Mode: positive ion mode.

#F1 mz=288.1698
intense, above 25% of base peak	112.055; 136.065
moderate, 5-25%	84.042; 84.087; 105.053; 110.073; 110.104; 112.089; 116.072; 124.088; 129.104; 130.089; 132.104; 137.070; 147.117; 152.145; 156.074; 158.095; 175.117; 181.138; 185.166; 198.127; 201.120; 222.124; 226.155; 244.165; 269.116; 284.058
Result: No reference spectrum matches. Formula: undetermined. Small ions: 152.145 C10H18N+, 147.117 C11H15+, 116.072 C5H10NO2+. Observed at 1.9 min.

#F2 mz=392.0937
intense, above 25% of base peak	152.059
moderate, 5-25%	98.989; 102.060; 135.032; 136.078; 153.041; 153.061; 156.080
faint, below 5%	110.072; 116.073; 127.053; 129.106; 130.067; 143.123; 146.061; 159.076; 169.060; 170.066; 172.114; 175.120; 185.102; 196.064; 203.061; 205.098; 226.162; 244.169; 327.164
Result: Best ion formula, uncertain: C12H19N5O8P+. This scan alone may not settle the call. Observed at 2.2 min.

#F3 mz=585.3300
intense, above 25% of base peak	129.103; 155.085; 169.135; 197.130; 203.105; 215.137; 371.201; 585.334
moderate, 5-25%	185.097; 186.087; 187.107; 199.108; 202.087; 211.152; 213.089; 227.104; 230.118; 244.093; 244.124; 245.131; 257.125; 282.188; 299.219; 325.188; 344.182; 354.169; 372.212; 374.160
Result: C25H45N8O8+; most likely C25H44N8O8 as [M+H]+. No structure assigned. This scan alone may not settle the call. Observed at 2.6 min.
Structure candidates for C25H44N8O8 [M+H]+, most likely first: CC(C)C(NC(=O)C1CCCN1C(=O)C(CC(=O)O)NC(=O)C(NC(=O)C(N)CCCNC(=N)N)C(C)C)C(=O)O (in silico) 0.14 | none of these 0.86
Annotated peaks: 585.334: precursor | 371.201: C10H27N8O7+ | 344.182: C15H26N3O6+ | 299.219: C13H27N6O2+ | 282.188: C8H24N7O4+ | 244.124: C5H18N5O6+ | 230.118: C14H16NO2+ | 213.089: C10H9N6+ | 203.105: C9H11N6+ | 202.087: C12H12NO2+ | 199.108: C9H15N2O3+ | 197.130: C10H17N2O2+ | 186.087: C7H12N3O3+ | 185.097: C13H13O+ | 169.135: C9H17N2O+ | 155.085: C12H11+ | 129.103: C6H13N2O+

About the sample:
Source: Mus musculus
Instrument: maXis 4G
Study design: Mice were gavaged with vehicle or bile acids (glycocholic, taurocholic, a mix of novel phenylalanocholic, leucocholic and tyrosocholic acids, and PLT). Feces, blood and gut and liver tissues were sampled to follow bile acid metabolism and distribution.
Sample: material: duodenum; extract: methanol-water (7:3); treatment: taurocholic acid gavage
Dataset: Bile acids gavage experiment
